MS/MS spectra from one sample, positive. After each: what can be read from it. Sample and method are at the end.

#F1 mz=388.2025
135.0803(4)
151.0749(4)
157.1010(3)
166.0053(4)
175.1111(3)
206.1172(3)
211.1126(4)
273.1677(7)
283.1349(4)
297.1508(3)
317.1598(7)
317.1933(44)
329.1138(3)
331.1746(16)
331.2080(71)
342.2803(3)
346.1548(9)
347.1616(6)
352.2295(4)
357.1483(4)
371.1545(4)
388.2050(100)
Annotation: Mass differences fit C3H6 to 346.1548. Small ions: 135.0803 C9H11O+. Elutes at 9.1 min.

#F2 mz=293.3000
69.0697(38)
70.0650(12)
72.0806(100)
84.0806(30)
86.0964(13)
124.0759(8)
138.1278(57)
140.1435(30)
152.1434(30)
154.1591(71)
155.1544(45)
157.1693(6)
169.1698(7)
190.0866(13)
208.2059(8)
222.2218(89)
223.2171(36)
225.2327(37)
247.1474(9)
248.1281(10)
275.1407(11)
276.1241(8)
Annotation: Small ions: 86.0964 C5H12N+, 84.0806 C5H10N+, 72.0806 C4H10N+, 70.0650 C4H8N+, 69.0697 C5H9+. Possible markers: 84.0806 (lysine or pipecolate immonium). Elutes at 5.3 min.

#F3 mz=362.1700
106.0286(5) "C6H4NO+"
123.0552(5) "C6H7N2O+"
124.0392(4) "C6H6NO2+"
134.0964(4) "C9H12N+"
136.1120(14) "C9H14N+"
151.0504(9) "C7H7N2O2+"
165.0658(5) "C8H9N2O2+"
172.0506(4)
180.1019(100) "C10H14NO2+"
182.1173(6) "C10H16NO2+"
183.0764(10) "C8H11N2O3+"
198.1124(4) "C10H16NO3+"
213.0896(4)
213.1393(7) "C14H17N2+"
230.1651(4) "C14H20N3+"
241.1338(21) "C15H17N2O+"
256.1449(6) "C15H18N3O+"
258.1601(18) "C15H20N3O+"
259.0948(10) "C13H13N3O3+•"
284.1393(13) "C16H18N3O2+ loss of C2H6O3"
285.1230(8) "C16H17N2O3+ loss of C2H7NO2"
302.1500(73) "C16H20N3O3+ loss of C2H4O2"
Annotation: Tentative composition C18H24N3O5+. Estimated probability 0.64. Elutes at 7.3 min.

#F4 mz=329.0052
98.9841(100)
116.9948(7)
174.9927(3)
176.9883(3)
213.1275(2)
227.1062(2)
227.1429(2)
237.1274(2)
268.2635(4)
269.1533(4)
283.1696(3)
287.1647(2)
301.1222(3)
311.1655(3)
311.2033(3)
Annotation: Tentative formulas, best first: C12H10O9P+, score 0.13. Elutes at 15.3 min.

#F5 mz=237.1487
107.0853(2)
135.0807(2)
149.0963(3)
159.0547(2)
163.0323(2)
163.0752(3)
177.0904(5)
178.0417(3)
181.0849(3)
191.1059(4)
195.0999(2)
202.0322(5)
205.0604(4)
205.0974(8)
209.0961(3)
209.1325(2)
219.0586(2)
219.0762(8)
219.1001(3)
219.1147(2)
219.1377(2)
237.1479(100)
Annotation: Tentative composition C14H21O3+. Elutes at 6.0 min.

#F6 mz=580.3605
86.0962(7) "C5H12N+"
124.9996(5) "C2H6O4P+"
184.0733(100) "C5H15NO4P+"
185.0769(16)
Annotation: C28H55NO9P+; most likely C28H54NO9P as [M+H]+. No structure assigned. Estimated probability 0.91. Elutes at 18.8 min.

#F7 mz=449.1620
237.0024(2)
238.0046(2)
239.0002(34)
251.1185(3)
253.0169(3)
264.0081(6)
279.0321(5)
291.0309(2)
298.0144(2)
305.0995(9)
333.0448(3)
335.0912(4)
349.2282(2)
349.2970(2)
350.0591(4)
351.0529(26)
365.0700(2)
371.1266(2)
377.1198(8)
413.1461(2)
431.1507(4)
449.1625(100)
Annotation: Mass differences fit H2O to 431.1507. Elutes at 12.0 min.

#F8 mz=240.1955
69.0696(59) "C5H9+"
86.0598(12) "C4H8NO+"
87.0438(21) "C4H7O2+"
98.0597(6) "C5H8NO+"
102.0551(3)
104.0704(100) "C4H10NO2+"
116.0706(9) "C5H10NO2+"
126.0993(3)
163.0748(2)
170.1173(12) "C9H16NO2+ loss of C5H10"
172.1331(40) "C9H18NO2+ loss of C5H8"
179.9940(6)
180.1022(3)
194.1539(6) "C12H20NO+ loss of C2H6O"
196.1687(4) "C12H22NO+ loss of C2H4O"
207.9884(4)
208.0605(3)
211.0869(3)
212.0937(3)
212.1630(4)
222.1487(11)
240.1928(30) "C14H26NO2+ precursor"
Annotation: C14H26NO2+; most likely C14H25NO2 as [M+H]+. No structure assigned. Estimated probability 0.84. Elutes at 9.3 min.
Candidates for C14H25NO2 [M+H]+, with the chance of each: CC(C)=CCN(CC=C(C)C)CCCC(=O)O (in silico), p=11%; none of these, p=89%

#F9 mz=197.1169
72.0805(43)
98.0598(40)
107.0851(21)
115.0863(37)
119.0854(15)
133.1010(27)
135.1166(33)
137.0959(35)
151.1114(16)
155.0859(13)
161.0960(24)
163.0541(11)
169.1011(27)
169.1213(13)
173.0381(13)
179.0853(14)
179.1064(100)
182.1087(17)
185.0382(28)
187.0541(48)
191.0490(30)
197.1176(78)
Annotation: [M+H]+ of C11H16O3; probably Loliolide, CC1(C)CC(O)CC2(C)OC(=O)C=C12 or a near isomer. Elutes at 9.8 min.

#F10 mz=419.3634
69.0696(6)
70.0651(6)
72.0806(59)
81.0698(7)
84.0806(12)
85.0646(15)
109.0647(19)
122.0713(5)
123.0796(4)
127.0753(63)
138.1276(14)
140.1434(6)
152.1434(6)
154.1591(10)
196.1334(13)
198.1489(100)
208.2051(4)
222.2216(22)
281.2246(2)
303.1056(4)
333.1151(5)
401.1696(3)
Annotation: Tentative formulas, best first: C26H47N2O2+, score 0.62. If right, neutral C26H46N2O2, [M+H]+. If C26H47N2O2+: peaks explained: 222.2216 C15H28N+, 208.2051 C14H26N+, 198.1489 C11H20NO2+, 196.1334 C11H18NO2+, 154.1591 C10H20N+, 152.1434 C10H18N+, 140.1434 C9H18N+, 138.1276 C9H16N+, 127.0753 C7H11O2+, 123.0796 C8H11O+, 109.0647 C7H9O+, 85.0646 C5H9O+, 84.0806 C5H10N+, 81.0698 C6H9+, 72.0806 C4H10N+, 70.0651 C4H8N+, 69.0696 C5H9+. Elutes at 6.2 min.

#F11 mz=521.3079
67.0540(11) "C5H7+"
69.0696(17) "C5H9+"
71.0853(14) "C5H11+"
81.0696(18) "C6H9+"
83.0853(12) "C6H11+"
93.0693(10) "C7H9+"
95.0854(28) "C7H11+"
97.1011(12) "C7H13+"
109.1008(14) "C8H13+"
121.1012(13) "C9H13+"
123.1170(9) "C9H15+"
141.0162(19) "C4H6NaO4+"
155.0681(11) "C6H12NaO3+"
169.0481(9)
185.0419(18) "C6H10NaO5+"
257.0993(14) "C10H18NaO6+"
395.1672(11) "C18H28NaO8+"
435.1987(57) "C21H32NaO8+ loss of C6H14"
436.2045(14)
463.2498(9)
463.3026(100) "C25H44NaO6+ loss of C2H2O2"
464.3179(26)
Annotation: C27H46NaO8+; most likely C27H46O8 as [M+Na]+. No structure assigned. Likely class: Benzene and substituted derivatives. A better scan would help confirm this. Estimated probability 0.91. Elutes at 19.5 min.

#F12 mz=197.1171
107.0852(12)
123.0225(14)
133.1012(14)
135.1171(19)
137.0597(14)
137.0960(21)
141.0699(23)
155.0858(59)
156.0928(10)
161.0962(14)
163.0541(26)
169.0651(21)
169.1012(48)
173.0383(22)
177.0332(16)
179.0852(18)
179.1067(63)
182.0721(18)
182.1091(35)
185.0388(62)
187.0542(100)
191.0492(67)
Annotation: Composition C11H17O3+; not identified further. Elutes at 11.3 min.

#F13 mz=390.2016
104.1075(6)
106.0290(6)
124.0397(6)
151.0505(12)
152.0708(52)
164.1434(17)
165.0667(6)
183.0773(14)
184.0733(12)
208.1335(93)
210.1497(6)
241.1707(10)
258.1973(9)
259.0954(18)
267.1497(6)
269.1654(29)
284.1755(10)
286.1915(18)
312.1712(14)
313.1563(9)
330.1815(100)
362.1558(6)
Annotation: Tentative formulas, best first: C20H28N3O5+, score 0.10. Mass differences fit C2H4O2 to 330.1815. Small ions: 164.1434 C11H18N+, 152.0708 C8H10NO2+, 124.0397 C6H6NO2+. Elutes at 11.4 min.

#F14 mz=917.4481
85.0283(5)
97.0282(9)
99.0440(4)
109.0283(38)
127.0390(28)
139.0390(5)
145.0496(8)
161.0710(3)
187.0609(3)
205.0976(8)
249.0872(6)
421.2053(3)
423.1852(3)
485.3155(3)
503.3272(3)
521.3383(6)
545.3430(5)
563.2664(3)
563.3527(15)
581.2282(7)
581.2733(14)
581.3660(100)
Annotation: Small ions: 145.0496 C6H9O4+, 127.0390 C6H7O3+, 109.0283 C6H5O2+, 97.0282 C5H5O2+, 85.0283 C4H5O2+. Elutes at 10.5 min.

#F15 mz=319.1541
107.0861(17) "C8H11+"
135.0806(12) "C9H11O+"
173.0964(13) "C12H13O+"
177.0902(14) "C11H13O2+"
185.0962(14) "C13H13O+"
203.1074(16) "C13H15O2+"
213.1275(18) "C15H17O+"
217.1226(15) "C14H17O2+"
227.1435(15) "C16H19O+ loss of C2H4O4"
230.1641(12)
231.1386(14) "C15H19O2+ loss of C3H4O3"
241.1227(21) "C16H17O2+ loss of C2H6O3"
245.1550(12)
255.1395(16)
259.1098(13)
259.1295(26)
259.1707(12)
273.1453(26)
277.1422(25)
301.1198(29)
301.1462(19)
319.1551(100) "C18H23O5+ precursor"
Annotation: Composition C18H23O5+; not identified further. Estimated probability 0.99. Elutes at 10.9 min.

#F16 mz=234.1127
74.0234(9) "C2H4NO2+"
100.0392(11) "C4H6NO2+"
117.0707(6) "C9H9+"
135.0805(86) "C9H11O+ loss of C4H5NO2"
145.0648(11) "C10H9O+ loss of C3H7NO2"
145.1010(18) "C11H13+ loss of C2H3NO3"
147.0807(31) "C10H11O+ loss of C3H5NO2"
155.0858(13) "C12H11+ loss of CH5NO3"
161.0961(39) "C11H13O+ loss of C2H3NO2"
173.0962(100) "C12H13O+ loss of CH3NO2"
188.0531(25)
190.0414(21)
192.1375(10)
194.0367(6)
198.0464(9)
214.0417(22)
216.0473(15)
216.1006(9)
218.0356(8)
219.0813(6)
222.0466(28)
234.1132(55) "C13H16NO3+ precursor"
Annotation: C13H16NO3+; most likely C13H15NO3 as [M+H]+. No structure assigned. Likely class: Phenol ethers. Estimated probability 0.85. Elutes at 13.1 min.

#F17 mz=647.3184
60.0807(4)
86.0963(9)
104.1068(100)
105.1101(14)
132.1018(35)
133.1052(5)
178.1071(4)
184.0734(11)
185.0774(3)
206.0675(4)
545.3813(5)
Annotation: Small ions: 132.1018 C6H14NO2+, 104.1068 C5H14NO+, 86.0963 C5H12N+. Possible markers: 104.1068 (choline). Elutes at 17.5 min.

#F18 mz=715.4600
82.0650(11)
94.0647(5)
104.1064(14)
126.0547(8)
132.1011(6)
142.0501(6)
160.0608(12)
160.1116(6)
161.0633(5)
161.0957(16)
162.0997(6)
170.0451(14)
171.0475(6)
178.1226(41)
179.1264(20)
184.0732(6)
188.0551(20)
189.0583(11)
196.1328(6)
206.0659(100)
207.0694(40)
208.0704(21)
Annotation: Small ions: 160.1116 C11H14N+, 160.0608 C6H10NO4+, 142.0501 C6H8NO3+, 126.0547 C6H8NO2+, 104.1064 C5H14NO+, 94.0647 C6H8N+, 82.0650 C5H8N+. Elutes at 18.6 min.

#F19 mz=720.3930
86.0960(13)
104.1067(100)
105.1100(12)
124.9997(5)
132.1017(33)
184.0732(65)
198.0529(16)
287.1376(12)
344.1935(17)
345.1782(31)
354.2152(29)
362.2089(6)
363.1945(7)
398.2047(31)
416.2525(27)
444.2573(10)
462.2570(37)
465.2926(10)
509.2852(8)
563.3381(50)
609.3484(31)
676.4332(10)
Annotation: Small ions: 132.1017 C6H14NO2+, 104.1067 C5H14NO+, 86.0960 C5H12N+. Possible markers: 104.1067 (choline). Elutes at 17.9 min.

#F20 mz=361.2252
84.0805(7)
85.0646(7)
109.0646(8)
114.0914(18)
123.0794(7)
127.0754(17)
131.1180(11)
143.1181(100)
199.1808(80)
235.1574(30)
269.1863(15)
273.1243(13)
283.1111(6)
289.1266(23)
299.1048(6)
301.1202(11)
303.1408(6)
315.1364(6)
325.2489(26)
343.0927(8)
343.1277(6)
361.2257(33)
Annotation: Mass differences fit HCl to 325.2489. Small ions: 143.1181 C7H15N2O+, 131.1180 C6H15N2O+, 127.0754 C7H11O2+, 114.0914 C6H12NO+, 109.0646 C7H9O+, 85.0646 C5H9O+, 84.0805 C5H10N+. Elutes at 5.9 min.

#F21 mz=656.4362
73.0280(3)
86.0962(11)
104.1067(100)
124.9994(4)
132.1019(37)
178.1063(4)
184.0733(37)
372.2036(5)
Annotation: Small ions: 132.1019 C6H14NO2+, 104.1067 C5H14NO+, 86.0962 C5H12N+. Possible markers: 104.1067 (choline). Elutes at 19.4 min.

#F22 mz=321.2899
69.0697(13) "C5H9+"
72.0806(5) "C4H10N+"
84.0804(7) "C5H10N+"
98.0599(7) "C5H8NO+"
100.0756(36) "C5H10NO+"
117.1022(100) "C5H13N2O+"
129.1022(19) "C6H13N2O+"
166.1594(3)
183.1493(25) "C10H19N2O+"
185.1649(37) "C10H21N2O+"
197.1654(4) "C11H21N2O+"
215.1076(2)
229.1236(2)
234.1491(3)
251.2116(13) "C15H27N2O+ loss of C5H10"
253.2276(39) "C15H29N2O+ loss of C5H8"
257.1560(2)
275.1308(2)
289.1213(2)
303.1640(2)
321.2940(5)
Annotation: Tentative composition C20H37N2O+. Estimated probability 0.84. Elutes at 8.1 min.

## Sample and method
Source given for the study: environmental samples
MS platform: Q Exactive
Preparation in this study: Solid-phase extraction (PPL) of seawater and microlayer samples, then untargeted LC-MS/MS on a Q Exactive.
Extract: solid-phase extraction (PPL)
Material: total organic matter
Setting: seaspray mesocosm
Data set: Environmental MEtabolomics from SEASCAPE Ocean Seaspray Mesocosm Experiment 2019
